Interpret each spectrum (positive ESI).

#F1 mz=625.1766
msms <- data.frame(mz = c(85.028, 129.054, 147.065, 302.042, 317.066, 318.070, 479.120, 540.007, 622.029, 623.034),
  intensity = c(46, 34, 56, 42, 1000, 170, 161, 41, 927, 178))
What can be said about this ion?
Composition C28H33O16+; not identified further. This ion alone may not settle the call. Eluted at 2.9 min.

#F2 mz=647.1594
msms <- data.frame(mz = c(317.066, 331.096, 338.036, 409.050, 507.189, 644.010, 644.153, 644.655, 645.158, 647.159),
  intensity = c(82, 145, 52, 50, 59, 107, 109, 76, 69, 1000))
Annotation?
Composition C28H32NaO16+; not identified further. Eluted at 2.9 min.
Candidates for C28H32O16 [M+Na]+, with the chance of each: COc1cc(-c2oc3cc(OC4OC(COC5OC(C)C(O)C(O)C5O)C(O)C(O)C4O)cc(O)c3c(=O)c2O)ccc1O (14%) | Isorhamnetin 3-O-neohesperidoside, COc1cc(-c2oc3cc(O)cc(O)c3c(=O)c2OC2OC(CO)C(O)C(O)C2OC2OC(C)C(O)C(O)C2O)ccc1O (9%) | COc1cc(-c2oc3cc(O)cc(O)c3c(=O)c2OC2OC(CO)C(OC3OC(C)C(O)C(O)C3O)C(O)C2O)ccc1O (8%) | COc1c(-c2ccc(O)c(O)c2)oc2cc(OC3OC(COC4OC(C)C(O)C(O)C4O)C(O)C(O)C3O)cc(O)c2c1=O (5%) | COc1ccc(-c2oc3cc(OC4OC(CO)C(O)C(O)C4OC4OC(C)C(O)C(O)C4O)cc(O)c3c(=O)c2O)cc1O (5%) | none of these (59%)
Assigned peaks: 647.159 precursor | 507.189 C25H31O11+ | 409.050 C19H14NaO9+ | 331.096 C21H15O4+ | 317.066 C16H13O7+

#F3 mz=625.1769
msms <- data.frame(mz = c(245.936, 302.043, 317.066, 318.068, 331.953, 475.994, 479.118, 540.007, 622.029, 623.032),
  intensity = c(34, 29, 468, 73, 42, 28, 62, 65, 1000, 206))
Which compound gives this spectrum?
Composition C28H33O16+; not identified further. Some main peaks are unassigned, so the spectrum may be mixed. Eluted at 3.0 min.

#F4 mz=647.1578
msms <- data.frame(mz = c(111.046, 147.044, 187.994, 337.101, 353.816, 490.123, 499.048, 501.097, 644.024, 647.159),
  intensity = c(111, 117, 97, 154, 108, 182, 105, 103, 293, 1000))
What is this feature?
Best ion formula, uncertain: C28H32NaO16+. Eluted at 3.0 min.

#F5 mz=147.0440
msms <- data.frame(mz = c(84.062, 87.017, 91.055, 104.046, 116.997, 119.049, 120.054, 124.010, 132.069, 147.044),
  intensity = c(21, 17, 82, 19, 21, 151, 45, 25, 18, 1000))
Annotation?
Composition C9H7O2+; not identified further. This scan alone may not settle the call. Eluted at 3.0 min.

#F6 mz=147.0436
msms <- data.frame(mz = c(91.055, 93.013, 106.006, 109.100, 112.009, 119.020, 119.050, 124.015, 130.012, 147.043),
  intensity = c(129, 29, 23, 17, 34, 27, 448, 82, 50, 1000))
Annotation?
Composition C9H7O2+; not identified further. This scan alone may not settle the call. Eluted at 3.0 min.

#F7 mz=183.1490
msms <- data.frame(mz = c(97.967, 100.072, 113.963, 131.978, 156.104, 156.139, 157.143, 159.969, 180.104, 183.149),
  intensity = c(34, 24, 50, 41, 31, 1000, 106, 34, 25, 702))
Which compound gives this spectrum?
C10H19N2O+; most likely C10H18N2O as [M+H]+. No structure assigned. This scan alone may not settle the call. Eluted at 3.1 min.
Assigned peaks: 183.149 precursor | 156.139 C9H18NO+

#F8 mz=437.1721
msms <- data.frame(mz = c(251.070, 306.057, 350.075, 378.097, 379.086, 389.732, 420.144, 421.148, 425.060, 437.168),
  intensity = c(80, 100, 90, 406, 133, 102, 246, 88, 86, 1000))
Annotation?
Best ion formula, uncertain: C24H25N2O6+. This scan alone may not settle the call. Eluted at 3.2 min.

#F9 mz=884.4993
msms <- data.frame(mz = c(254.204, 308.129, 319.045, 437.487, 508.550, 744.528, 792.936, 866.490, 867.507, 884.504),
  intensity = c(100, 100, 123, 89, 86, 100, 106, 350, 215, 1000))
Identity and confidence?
Best ion formula, uncertain: C45H74NO16+. Eluted at 3.2 min.

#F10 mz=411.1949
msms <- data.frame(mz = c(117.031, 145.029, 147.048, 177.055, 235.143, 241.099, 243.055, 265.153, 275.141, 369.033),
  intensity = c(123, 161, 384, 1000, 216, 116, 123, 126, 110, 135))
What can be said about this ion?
C23H27N2O5+; most likely C23H26N2O5 as [M+H]+. No structure assigned. This scan alone may not settle the call. Eluted at 3.3 min.
Candidates for C23H26N2O5 [M+H]+, with the chance of each: COc1cc(C=CC(=O)NCCCCNC(=O)C=Cc2ccc(O)cc2)ccc1O (32%) | COc1ccc(C=CC(=O)NCCCCNC(=O)C=Cc2cccc(O)c2)cc1O (7%) | Coumaroyl feruloylputrescine, COc1cc(C=CC(=O)N(CCCCN)C(=O)C=Cc2ccc(O)cc2)ccc1O (3%) | none of these (58%)
Assigned peaks: 275.141 C15H19N2O3+ | 265.153 C14H21N2O3+ | 235.143 C13H19N2O2+ | 177.055 C10H9O3+ | 145.029 C9H5O2+

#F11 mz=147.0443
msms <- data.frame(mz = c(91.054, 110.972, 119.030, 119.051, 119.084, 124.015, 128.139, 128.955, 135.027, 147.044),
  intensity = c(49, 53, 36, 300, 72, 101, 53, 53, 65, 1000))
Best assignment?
Composition C9H7O2+; not identified further. Eluted at 3.4 min.

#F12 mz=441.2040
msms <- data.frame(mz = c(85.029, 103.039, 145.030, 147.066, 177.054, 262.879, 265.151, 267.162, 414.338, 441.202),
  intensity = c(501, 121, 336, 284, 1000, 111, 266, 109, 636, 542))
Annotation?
[M+H]+ of C24H28N2O6; probably Diferuloyl putrescine, COc1cc(C=CC(=O)NCCCCNC(=O)C=Cc2ccc(O)c(OC)c2)ccc1O or a near isomer. Class: Cinnamic acids and derivatives. Eluted at 3.4 min.
Candidates for C24H28N2O6 [M+H]+, with the chance of each: Diferuloyl putrescine, COc1cc(C=CC(=O)NCCCCNC(=O)C=Cc2ccc(O)c(OC)c2)ccc1O (47%) | none of these (53%)
Assigned peaks: 441.202 precursor | 267.162 C18H21NO+• | 177.054 C10H9O3+ | 147.066 C6H11O4+ | 103.039 C4H7O3+ | 85.029 C4H5O2+

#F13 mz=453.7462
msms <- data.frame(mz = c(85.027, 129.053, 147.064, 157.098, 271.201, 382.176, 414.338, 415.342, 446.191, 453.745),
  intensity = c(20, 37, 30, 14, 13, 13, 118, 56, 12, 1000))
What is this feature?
Formula: undetermined. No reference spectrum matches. Eluted at 3.4 min.

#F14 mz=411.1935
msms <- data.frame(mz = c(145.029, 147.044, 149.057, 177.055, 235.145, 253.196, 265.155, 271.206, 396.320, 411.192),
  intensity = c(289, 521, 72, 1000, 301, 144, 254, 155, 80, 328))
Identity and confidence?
Likely COc1cc(C=CC(=O)NCCCCNC(=O)C=Cc2ccc(O)cc2)ccc1O (C23H26N2O5, [M+H]+). Class: Cinnamic acids and derivatives. Eluted at 3.4 min.
Candidates for C23H26N2O5 [M+H]+, with the chance of each: COc1cc(C=CC(=O)NCCCCNC(=O)C=Cc2ccc(O)cc2)ccc1O (70%) | Coumaroyl feruloylputrescine, COc1cc(C=CC(=O)N(CCCCN)C(=O)C=Cc2ccc(O)cc2)ccc1O (4%) | none of these (26%)
Assigned peaks: 411.192 precursor | 265.155 C14H21N2O3+ | 253.196 C19H25+ | 235.145 C13H19N2O2+ (*NCCCCNC(=O)C=Cc1ccc(O)cc1) | 177.055 C10H9O3+ feruloyl acylium | 147.044 C9H7O2+ coumaroyl acylium | 145.029 C9H5O2+

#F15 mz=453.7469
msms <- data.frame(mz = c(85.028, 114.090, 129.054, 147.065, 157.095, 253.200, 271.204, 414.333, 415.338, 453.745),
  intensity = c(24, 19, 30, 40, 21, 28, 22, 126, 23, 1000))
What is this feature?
Fragments with one fitting formula: 85.028 C4H5O2+. Formula: undetermined. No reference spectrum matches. Eluted at 3.4 min.

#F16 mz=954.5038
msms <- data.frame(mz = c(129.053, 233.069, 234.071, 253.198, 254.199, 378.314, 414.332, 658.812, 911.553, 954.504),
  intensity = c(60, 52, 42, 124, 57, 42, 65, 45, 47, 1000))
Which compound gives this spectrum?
Composition C48H76NO18+; not identified further. This scan alone may not settle the call. Eluted at 3.6 min.

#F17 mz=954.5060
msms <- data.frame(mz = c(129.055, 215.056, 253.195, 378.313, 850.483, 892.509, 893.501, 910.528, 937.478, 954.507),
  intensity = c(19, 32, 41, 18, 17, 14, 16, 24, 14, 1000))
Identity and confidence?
Best ion formula, uncertain: C48H76NO18+. Eluted at 3.6 min.
Assigned peaks: 954.507 precursor | 937.478 C48H73O18+ | 892.509 C47H74NO15+ | 850.483 C41H72NO17+ | 378.313 C27H40N+ | 253.195 C19H25+ | 215.056 C9H11O6+ | 129.055 C6H9O3+

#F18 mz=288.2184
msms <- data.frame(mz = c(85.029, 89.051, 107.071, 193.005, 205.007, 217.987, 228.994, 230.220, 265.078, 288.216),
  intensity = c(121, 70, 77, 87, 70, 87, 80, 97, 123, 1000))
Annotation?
Composition C15H30NO4+; not identified further. This scan alone may not settle the call. Eluted at 3.6 min.

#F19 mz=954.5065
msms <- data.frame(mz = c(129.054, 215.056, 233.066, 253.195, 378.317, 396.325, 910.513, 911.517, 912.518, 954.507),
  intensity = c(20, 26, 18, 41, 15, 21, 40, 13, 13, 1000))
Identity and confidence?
C48H76NO18+; most likely C48H75NO18 as [M+H]+. No structure assigned. Eluted at 3.6 min.
Assigned peaks: 954.507 precursor | 910.513 C47H76NO16+ | 396.325 C27H42NO+ | 378.317 C27H40N+ | 253.195 C19H25+ | 233.066 C9H13O7+ | 215.056 C9H11O6+ | 129.054 C6H9O3+

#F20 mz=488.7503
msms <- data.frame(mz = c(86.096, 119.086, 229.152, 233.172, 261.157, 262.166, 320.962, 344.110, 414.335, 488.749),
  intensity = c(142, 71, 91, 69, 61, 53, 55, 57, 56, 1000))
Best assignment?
Fragments with one fitting formula: 119.086 C9H11+, 86.096 C5H12N+. Often a marker: 86.096 (leucine or isoleucine immonium); isomers are possible. Formula: undetermined. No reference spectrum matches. Eluted at 3.6 min.

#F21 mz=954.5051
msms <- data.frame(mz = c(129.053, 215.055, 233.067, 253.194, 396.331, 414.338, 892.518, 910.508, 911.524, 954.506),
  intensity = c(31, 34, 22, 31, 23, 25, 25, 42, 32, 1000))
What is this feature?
C48H76NO18+; most likely C48H75NO18 as [M+H]+. No structure assigned. Class: Steroids and steroid derivatives. This scan alone may not settle the call. Eluted at 3.6 min.
Assigned peaks: 954.506 precursor | 414.338 C27H44NO2+ | 253.194 C19H25+ | 233.067 C9H13O7+ | 215.055 C9H11O6+

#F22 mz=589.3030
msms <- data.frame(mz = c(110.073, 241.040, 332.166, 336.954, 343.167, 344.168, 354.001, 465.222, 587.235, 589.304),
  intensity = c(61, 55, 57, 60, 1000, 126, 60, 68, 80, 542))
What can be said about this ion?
C33H41N4O6+; most likely C33H40N4O6 as [M+H]+. No structure assigned. Eluted at 3.6 min.
Candidates for C33H40N4O6 [M+H]+, with the chance of each: C=CC1=C(C)C(CC2=NC(=Cc3[nH]c(CC4NC(=O)C(C)=C4CC)c(C)c3CCC(=O)O)C(CCC(=O)O)=C2C)NC1=O (44%) | C=CC1=C(C)C(=O)NC1CC1=NC(=Cc2[nH]c(CC3NC(=O)C(CC)=C3C)c(C)c2CCC(=O)O)C(CCC(=O)O)=C1C (7%) | none of these (49%)
Assigned peaks: 589.304 precursor | 332.166 C22H22NO2+

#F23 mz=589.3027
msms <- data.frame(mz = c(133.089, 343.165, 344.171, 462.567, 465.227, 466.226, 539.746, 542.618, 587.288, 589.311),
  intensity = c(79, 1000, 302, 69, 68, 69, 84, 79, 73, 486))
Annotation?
C33H41N4O6+; most likely C33H40N4O6 as [M+H]+. No structure assigned. Class: Tetrapyrroles and derivatives. Eluted at 3.6 min.
Candidates for C33H40N4O6 [M+H]+, with the chance of each: C=CC1=C(C)C(CC2=NC(=Cc3[nH]c(CC4NC(=O)C(C)=C4CC)c(C)c3CCC(=O)O)C(CCC(=O)O)=C2C)NC1=O (44%) | C=CC1=C(C)C(=O)NC1CC1=NC(=Cc2[nH]c(CC3NC(=O)C(CC)=C3C)c(C)c2CCC(=O)O)C(CCC(=O)O)=C1C (5%) | none of these (51%)
Assigned peaks: 465.227 C28H33O6+ | 343.165 C19H23N2O4+

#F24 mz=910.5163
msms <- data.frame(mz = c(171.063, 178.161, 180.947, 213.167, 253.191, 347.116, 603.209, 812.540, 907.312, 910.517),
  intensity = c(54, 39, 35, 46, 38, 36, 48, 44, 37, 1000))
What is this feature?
Best ion formula, uncertain: C47H76NO16+. Eluted at 3.6 min.

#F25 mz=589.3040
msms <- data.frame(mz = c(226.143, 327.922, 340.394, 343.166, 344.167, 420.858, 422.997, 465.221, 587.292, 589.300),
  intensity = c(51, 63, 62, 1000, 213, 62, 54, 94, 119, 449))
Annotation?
C33H41N4O6+; most likely C33H40N4O6 as [M+H]+. No structure assigned. Eluted at 3.7 min.
Candidates for C33H40N4O6 [M+H]+, with the chance of each: C=CC1=C(C)C(CC2=NC(=Cc3[nH]c(CC4NC(=O)C(C)=C4CC)c(C)c3CCC(=O)O)C(CCC(=O)O)=C2C)NC1=O (48%) | C=CC1=C(C)C(=O)NC1CC1=NC(=Cc2[nH]c(CC3NC(=O)C(CC)=C3C)c(C)c2CCC(=O)O)C(CCC(=O)O)=C1C (6%) | none of these (46%)
Assigned peaks: 589.300 precursor | 343.166 C19H23N2O4+ | 226.143 C12H20NO3+

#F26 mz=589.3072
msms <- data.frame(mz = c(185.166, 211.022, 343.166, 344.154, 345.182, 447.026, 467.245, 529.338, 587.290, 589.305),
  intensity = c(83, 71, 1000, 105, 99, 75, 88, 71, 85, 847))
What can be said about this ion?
C33H41N4O6+; most likely C33H40N4O6 as [M+H]+. No structure assigned. This scan alone may not settle the call. Eluted at 3.7 min.
Candidates for C33H40N4O6 [M+H]+, with the chance of each: C=CC1=C(C)C(CC2=NC(=Cc3[nH]c(CC4NC(=O)C(C)=C4CC)c(C)c3CCC(=O)O)C(CCC(=O)O)=C2C)NC1=O (30%) | C=CC1=C(C)C(=O)NC1CC1=NC(=Cc2[nH]c(CC3NC(=O)C(CC)=C3C)c(C)c2CCC(=O)O)C(CCC(=O)O)=C1C (4%) | none of these (66%)
Assigned peaks: 589.305 precursor | 343.166 C19H23N2O4+ | 211.022 C9H7O6+ | 185.166 C10H21N2O+

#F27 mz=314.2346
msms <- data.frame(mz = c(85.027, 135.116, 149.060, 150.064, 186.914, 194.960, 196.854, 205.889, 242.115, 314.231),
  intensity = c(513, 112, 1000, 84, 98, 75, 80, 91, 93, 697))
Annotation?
Composition C17H32NO4+; not identified further. This scan alone may not settle the call. Eluted at 4.0 min.
Assigned peaks: 314.231 precursor | 149.060 C9H9O2+ | 135.116 C10H15+ | 85.027 C4H5O2+

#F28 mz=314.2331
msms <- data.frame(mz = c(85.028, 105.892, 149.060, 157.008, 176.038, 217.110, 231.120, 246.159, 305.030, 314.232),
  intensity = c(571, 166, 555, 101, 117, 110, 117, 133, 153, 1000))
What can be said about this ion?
Best ion formula, uncertain: C17H32NO4+. Eluted at 4.0 min.

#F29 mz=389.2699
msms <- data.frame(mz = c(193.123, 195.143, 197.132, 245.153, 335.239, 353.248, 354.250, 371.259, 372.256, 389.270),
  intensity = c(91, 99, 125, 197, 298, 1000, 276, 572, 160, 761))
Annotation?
Composition C24H37O4+; not identified further. This scan alone may not settle the call. Eluted at 4.2 min.
Candidates, with the chance of each: 3,12-Diketocholanic acid, CC(CCC(=O)O)C1CCC2C3CCC4CC(=O)CCC4(C)C3CC(=O)C12C as [M+H]+ (6%) | CC(CCC(=O)O)C1CCC2C3C(O)C(O)C4CC(O)CCC4(C)C3CC(O)C12C as [M+H-2H2O]+ (3%) | 7-Ketodeoxycholic acid, CC(CCC(=O)O)C1CCC2C3C(=O)CC4CC(O)CCC4(C)C3CC(O)C12C as [M+H-H2O]+ (3%) | none of these (88%)
Assigned peaks: 389.270 precursor | 371.259 C24H35O3+ | 353.248 C24H33O2+ | 245.153 C16H21O2+ | 197.132 C15H17+ | 193.123 C12H17O2+

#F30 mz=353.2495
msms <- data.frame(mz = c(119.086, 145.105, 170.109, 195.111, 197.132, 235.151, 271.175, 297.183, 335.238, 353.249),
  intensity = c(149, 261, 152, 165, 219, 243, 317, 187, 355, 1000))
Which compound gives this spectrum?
Composition C24H33O2+; not identified further. This scan alone may not settle the call. Eluted at 4.2 min.

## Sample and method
Source: Homo sapiens
Acquired on: impact
Study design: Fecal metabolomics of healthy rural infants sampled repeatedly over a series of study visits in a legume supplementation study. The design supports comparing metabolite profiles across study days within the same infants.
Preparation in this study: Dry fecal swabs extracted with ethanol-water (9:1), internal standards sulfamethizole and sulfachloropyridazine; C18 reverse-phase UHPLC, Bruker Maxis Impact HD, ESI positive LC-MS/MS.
Material: feces
Method: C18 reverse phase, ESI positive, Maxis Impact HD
Extract: ethanol-water (9:1)
Time: day 12
Clinical group: healthy
Project: Malawi Legume Study
